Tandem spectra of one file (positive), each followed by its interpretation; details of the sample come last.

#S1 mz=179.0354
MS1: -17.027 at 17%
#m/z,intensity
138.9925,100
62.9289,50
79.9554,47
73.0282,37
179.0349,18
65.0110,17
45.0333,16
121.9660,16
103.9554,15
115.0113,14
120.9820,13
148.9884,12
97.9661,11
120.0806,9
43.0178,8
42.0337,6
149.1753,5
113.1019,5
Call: Low-mass fragments fit 73.0282 C3H5O2+, 45.0333 C2H5O+, 43.0178 C2H3O+. Observed at 13.4 min. Energy setting: 35.

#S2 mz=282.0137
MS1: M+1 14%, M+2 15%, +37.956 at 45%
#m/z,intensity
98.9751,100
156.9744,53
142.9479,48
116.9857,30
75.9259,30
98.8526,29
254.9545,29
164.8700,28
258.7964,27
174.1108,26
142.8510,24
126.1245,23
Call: Reads as inorganic or metal-containing ion. Confidence 0.65. Observed at 13.4 min. Energy setting: 35.

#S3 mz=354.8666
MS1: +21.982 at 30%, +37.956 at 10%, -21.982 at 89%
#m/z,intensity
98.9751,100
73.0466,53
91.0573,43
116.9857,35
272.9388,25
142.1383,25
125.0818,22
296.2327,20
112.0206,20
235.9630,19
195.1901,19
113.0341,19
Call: Low-mass fragments fit 125.0818 C5H9N4+, 113.0341 C4H5N2O2+. Observed at 13.3 min. Energy setting: 35.

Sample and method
Organism or sample type: Homo sapiens
MS platform: Thermo Orbitrap Fusion Lumos Tribrid
Run details: method: HILIC positive mode; material: CAR-T cells; treatment: untreated control; health: leukemia, short-term responder to CD19 CAR T therapy; outcome: Short term responders
Dataset: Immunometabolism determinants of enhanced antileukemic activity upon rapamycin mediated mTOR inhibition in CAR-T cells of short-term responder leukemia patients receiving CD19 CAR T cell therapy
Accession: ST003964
